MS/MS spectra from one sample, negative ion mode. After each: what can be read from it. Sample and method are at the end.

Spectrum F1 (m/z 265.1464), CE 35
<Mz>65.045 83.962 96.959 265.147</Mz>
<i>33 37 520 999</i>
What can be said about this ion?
Tentative composition C12H25O4S-. tR 25.8 min.

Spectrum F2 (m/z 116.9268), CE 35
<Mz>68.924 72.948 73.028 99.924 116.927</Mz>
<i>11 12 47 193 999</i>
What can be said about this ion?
Reads as inorganic or metal-containing ion. (p = 0.65). tR 26.0 min.

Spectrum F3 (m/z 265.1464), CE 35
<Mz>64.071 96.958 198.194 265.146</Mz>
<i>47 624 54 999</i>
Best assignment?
Tentative composition C12H25O4S-. tR 26.8 min.

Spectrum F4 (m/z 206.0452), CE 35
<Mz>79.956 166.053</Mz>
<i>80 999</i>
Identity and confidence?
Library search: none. Ranked ion formulas (unconfirmed): C10H8NO4- (score 0.86, explains 59%). Top candidate: [M-H]- of C10H9NO4. tR 26.3 min.

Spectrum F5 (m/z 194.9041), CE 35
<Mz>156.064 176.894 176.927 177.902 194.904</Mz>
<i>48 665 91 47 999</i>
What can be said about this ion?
Reads as inorganic or metal-containing ion. (p = 0.65). tR 25.5 min.

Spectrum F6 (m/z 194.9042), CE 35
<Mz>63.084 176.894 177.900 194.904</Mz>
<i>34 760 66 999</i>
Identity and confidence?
Reads as inorganic or metal-containing ion. A better scan would help confirm this. (p = 0.78). tR 27.8 min.

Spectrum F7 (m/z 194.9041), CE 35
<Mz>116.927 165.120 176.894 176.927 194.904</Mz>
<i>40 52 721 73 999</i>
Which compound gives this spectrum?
Reads as inorganic or metal-containing ion. (p = 0.80). tR 27.4 min.

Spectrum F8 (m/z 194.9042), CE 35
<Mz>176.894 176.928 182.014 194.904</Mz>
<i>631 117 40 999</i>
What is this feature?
Reads as inorganic or metal-containing ion. A better scan would help confirm this. (p = 0.78). tR 26.9 min.

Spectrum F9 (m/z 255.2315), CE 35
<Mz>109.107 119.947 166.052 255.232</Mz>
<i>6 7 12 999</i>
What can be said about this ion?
Tentative composition C16H31O2-. tR 27.7 min.

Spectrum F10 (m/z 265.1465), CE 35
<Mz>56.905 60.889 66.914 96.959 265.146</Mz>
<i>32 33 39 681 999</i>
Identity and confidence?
Tentative composition C12H25O4S-. tR 25.3 min.

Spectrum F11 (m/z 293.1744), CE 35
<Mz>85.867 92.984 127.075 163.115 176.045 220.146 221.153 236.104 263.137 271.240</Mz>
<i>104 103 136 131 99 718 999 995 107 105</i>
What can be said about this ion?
The ion is C17H25O4-. A better scan would help confirm this. tR 27.0 min.

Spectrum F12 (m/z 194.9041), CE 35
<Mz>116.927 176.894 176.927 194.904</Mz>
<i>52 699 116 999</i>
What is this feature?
Reads as inorganic or metal-containing ion. (p = 0.80). tR 25.0 min.

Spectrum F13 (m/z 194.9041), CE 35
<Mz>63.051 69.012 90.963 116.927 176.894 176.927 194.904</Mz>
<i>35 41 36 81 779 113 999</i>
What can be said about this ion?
Reads as inorganic or metal-containing ion. (p = 0.80). tR 25.9 min.

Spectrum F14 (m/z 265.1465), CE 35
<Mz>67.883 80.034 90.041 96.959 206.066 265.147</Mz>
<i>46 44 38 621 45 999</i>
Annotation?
Tentative composition C12H25O4S-. tR 26.3 min.

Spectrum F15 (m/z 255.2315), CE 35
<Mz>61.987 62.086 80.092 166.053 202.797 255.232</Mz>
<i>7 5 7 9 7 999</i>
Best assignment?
Tentative composition C16H31O2-. tR 26.9 min.

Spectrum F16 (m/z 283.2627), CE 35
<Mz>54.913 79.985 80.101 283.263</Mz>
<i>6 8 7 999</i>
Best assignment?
Tentative composition C18H35O2-. tR 25.3 min.

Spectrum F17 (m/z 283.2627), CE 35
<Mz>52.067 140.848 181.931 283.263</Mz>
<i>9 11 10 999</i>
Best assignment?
Tentative composition C18H35O2-. tR 27.3 min.

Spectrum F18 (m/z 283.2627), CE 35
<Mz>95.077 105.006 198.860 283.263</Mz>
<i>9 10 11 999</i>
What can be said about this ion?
Tentative composition C18H35O2-. tR 26.5 min.

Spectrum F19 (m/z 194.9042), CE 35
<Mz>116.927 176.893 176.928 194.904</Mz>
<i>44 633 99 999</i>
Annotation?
Reads as inorganic or metal-containing ion. (p = 0.80). tR 26.4 min.

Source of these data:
Source: Homo sapiens
Instrument: Thermo Q Exactive Orbitrap
Sample metadata: time: day 3; treatment: IL-2 and IL-15 stimulation; material: primary NK cells from blood
Title: Primary human and mouse NK cell metabolomics
